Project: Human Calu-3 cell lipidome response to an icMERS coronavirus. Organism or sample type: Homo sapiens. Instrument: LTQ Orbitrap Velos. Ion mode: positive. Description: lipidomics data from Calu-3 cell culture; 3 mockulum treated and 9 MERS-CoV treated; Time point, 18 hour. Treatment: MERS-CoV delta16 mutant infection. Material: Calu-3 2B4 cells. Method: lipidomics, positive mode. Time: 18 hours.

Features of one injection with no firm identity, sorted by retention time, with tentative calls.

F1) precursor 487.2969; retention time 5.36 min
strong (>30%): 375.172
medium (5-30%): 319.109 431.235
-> Tentatively CC(C)(C)c1cc2c(c(C(C)(C)C)c1)OP(=O)(O)Oc1c(cc(C(C)(C)C)cc1C(C)(C)C)C2 (C29H43O4P, [M+H]+). Class: Organic phosphoric acids and derivatives. Estimated probability 0.53.
Possible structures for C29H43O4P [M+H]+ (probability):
CC(C)(C)c1cc2c(c(C(C)(C)C)c1)OP(=O)(O)Oc1c(cc(C(C)(C)C)cc1C(C)(C)C)C2 (0.53)
CC(C)(C)c1ccc2c(C(C)(C)C)c1Cc1c(C(C)(C)C)ccc(c1C(C)(C)C)OP(=O)(O)O2 (0.04)
COP1(=O)Oc2c(cc(C(C)(C)C)cc2C(C)(C)C)-c2cc(C(C)(C)C)cc(C(C)(C)C)c2O1 (0.04)
CC(C)(C)c1cc2c(c(C(C)(C)C)c1)Cc1c(cc(C(C)(C)C)cc1C(C)(C)C)OP(=O)(O)O2 (0.04)
not listed (0.35)
Peak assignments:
m/z 431.235 C25H36O4P+ loss of C4H8
m/z 375.172 C21H28O4P+
m/z 319.109 C17H20O4P+

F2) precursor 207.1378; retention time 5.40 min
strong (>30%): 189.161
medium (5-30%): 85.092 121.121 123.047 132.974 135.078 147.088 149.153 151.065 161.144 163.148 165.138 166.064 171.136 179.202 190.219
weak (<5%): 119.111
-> Ion formula C13H19O2+; adduct and structure open. This scan alone may not settle the call. Much of the strong signal is not assigned to this ion.

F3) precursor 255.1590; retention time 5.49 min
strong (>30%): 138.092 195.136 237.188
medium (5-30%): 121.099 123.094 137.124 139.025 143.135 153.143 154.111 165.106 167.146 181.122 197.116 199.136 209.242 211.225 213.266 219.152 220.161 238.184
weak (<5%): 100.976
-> Best ion formula, uncertain: C14H23O4+. This scan alone may not settle the call. Much of the strong signal is not assigned to this ion.

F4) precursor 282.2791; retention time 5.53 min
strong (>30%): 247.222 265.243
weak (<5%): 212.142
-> Ion formula C18H36NO+; adduct and structure open. This scan alone may not settle the call. Much of the strong signal is not assigned to this ion.

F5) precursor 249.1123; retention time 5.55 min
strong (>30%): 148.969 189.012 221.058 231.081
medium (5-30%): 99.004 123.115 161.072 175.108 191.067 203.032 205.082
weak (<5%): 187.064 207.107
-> Ion formula C14H17O4+; adduct and structure open. This scan alone may not settle the call. Much of the strong signal is not assigned to this ion.

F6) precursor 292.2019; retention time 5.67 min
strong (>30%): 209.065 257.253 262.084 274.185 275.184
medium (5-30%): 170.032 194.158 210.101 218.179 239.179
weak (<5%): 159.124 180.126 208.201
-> Best ion formula, uncertain: C16H26N3O2+. This scan alone may not settle the call.

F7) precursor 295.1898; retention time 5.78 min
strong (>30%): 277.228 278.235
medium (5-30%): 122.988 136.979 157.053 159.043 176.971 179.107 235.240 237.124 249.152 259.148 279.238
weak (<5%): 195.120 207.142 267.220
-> Best ion formula, uncertain: C17H27O4+. This scan alone may not settle the call. Much of the strong signal is not assigned to this ion.

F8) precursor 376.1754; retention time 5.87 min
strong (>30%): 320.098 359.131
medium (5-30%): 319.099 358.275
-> Best ion formula, uncertain: C20H26NO6+. This scan alone may not settle the call. Much of the strong signal is not assigned to this ion.

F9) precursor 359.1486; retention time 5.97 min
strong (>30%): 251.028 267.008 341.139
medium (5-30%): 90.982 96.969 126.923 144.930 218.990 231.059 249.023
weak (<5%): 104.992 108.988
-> Best ion formula, uncertain: C20H23O6+. This scan alone may not settle the call. Much of the strong signal is not assigned to this ion.

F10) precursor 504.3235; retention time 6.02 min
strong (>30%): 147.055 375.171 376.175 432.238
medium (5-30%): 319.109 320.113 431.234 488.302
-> Best ion formula, uncertain: C29H47NO4P+. Another ion of the same compound would help confirm this. Much of the strong signal is not assigned to this ion.

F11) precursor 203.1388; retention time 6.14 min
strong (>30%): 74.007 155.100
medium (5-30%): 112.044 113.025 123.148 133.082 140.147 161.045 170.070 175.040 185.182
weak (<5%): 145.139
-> Best ion formula, uncertain: C9H19N2O3+. This scan alone may not settle the call. Much of the strong signal is not assigned to this ion.

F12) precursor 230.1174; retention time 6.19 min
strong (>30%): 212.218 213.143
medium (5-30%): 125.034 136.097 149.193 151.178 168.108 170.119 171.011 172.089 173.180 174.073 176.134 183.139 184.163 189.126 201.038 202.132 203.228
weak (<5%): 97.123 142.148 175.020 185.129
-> Fragments with one fitting formula: 136.097 C5H14NO3+. No formula scored well. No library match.

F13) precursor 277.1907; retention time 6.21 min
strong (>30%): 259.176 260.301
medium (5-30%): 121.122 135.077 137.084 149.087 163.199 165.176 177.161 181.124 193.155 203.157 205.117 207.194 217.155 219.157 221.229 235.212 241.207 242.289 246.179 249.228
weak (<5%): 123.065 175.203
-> Best ion formula, uncertain: C16H25N2O2+.

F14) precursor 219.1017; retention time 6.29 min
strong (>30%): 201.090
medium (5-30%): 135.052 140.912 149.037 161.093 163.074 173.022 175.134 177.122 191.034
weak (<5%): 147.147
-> Ion formula C13H15O3+; adduct and structure open. This scan alone may not settle the call.

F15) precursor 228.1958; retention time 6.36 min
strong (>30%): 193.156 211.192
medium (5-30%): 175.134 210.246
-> Ion formula C13H26NO2+; adduct and structure open. This scan alone may not settle the call.

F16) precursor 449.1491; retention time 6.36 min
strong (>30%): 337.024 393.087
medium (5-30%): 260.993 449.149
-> Best ion formula, uncertain: C19H31O8P2+. This scan alone may not settle the call. Estimated probability 0.70.
Possible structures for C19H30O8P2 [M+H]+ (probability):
CC(C)(C)c1ccc(OP2(=O)OCC3(COP(=O)(O)OC3)CO2)c(C(C)(C)C)c1 (0.32)
not listed (0.68)
Peak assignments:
m/z 449.149 C19H31O8P2+ precursor
m/z 393.087 C15H23O8P2+ loss of C4H8
m/z 337.024 C11H15O8P2+
m/z 260.993 C5H11O8P2+

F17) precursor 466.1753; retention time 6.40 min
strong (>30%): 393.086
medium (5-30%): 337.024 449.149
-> Mass differences fit NH3 to 449.149. Formula candidates: C28H24N3O4+, score 0.78. Under C28H24N3O4+: main product ions: 449.149 C28H21N2O4+, 393.086 C24H13N2O4+. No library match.

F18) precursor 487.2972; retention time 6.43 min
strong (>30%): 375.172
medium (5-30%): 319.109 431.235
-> Tentatively CC(C)(C)c1cc2c(c(C(C)(C)C)c1)OP(=O)(O)Oc1c(cc(C(C)(C)C)cc1C(C)(C)C)C2 (C29H43O4P, [M+H]+). Class: Organic phosphoric acids and derivatives. Estimated probability 0.53.
Possible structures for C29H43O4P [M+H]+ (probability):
CC(C)(C)c1cc2c(c(C(C)(C)C)c1)OP(=O)(O)Oc1c(cc(C(C)(C)C)cc1C(C)(C)C)C2 (0.53)
CC(C)(C)c1ccc2c(C(C)(C)C)c1Cc1c(C(C)(C)C)ccc(c1C(C)(C)C)OP(=O)(O)O2 (0.04)
COP1(=O)Oc2c(cc(C(C)(C)C)cc2C(C)(C)C)-c2cc(C(C)(C)C)cc(C(C)(C)C)c2O1 (0.04)
CC(C)(C)c1cc2c(c(C(C)(C)C)c1)Cc1c(cc(C(C)(C)C)cc1C(C)(C)C)OP(=O)(O)O2 (0.04)
not listed (0.35)
Peak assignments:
m/z 431.235 C25H36O4P+ loss of C4H8
m/z 375.172 C21H28O4P+
m/z 319.109 C17H20O4P+

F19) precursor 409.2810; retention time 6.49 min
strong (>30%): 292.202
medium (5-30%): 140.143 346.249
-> Best ion formula, uncertain: C21H37N4O4+. Estimated probability 0.69.
Possible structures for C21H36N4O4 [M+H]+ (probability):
CCCCCCCCCC(=O)NC(Cc1cnc[nH]1)C(=O)NC(C(=O)O)C(C)C (in silico) (0.13)
not listed (0.87)
Peak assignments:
m/z 346.249 C20H32N3O2+ loss of CH5NO2
m/z 292.202 C16H26N3O2+
m/z 140.143 C9H18N+
